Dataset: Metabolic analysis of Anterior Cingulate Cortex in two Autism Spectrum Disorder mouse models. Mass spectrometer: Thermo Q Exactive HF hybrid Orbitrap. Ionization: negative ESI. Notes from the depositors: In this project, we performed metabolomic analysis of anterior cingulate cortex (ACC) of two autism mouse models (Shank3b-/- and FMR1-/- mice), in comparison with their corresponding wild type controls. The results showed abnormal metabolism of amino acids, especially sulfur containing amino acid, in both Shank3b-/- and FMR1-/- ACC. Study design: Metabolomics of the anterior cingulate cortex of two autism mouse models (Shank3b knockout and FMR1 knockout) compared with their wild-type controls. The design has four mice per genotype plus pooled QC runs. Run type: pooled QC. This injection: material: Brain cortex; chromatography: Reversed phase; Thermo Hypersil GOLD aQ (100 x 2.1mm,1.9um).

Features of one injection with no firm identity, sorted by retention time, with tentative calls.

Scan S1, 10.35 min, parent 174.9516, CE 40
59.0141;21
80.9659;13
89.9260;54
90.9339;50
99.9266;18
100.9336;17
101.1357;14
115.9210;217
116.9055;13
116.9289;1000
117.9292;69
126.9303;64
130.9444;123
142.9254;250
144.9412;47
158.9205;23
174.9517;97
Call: Reads as inorganic or metal-containing ion.

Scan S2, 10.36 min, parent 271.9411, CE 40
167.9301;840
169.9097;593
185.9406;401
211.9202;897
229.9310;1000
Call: Reads as inorganic or metal-containing ion.

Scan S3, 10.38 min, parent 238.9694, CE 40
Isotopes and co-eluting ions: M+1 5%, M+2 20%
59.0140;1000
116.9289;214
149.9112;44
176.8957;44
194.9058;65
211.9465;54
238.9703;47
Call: Formula candidates: C6H7O6S2- (52% of fragment height).

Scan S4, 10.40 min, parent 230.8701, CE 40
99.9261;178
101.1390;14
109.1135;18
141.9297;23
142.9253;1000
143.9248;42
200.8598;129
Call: Reads as inorganic or metal-containing ion.

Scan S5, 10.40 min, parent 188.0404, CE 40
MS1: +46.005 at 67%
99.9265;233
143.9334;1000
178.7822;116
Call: Reads as inorganic or metal-containing ion.

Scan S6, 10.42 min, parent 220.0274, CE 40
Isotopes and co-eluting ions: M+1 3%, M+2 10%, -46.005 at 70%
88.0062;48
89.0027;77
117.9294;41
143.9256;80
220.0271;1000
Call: Reads as inorganic or metal-containing ion. A better scan would help confirm this.

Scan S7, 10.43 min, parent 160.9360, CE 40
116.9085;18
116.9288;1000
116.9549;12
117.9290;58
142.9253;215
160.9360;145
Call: Reads as inorganic or metal-containing ion.

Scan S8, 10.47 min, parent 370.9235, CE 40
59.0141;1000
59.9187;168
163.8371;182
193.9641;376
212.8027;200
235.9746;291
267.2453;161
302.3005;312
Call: Reads as inorganic or metal-containing ion. A better scan would help confirm this.
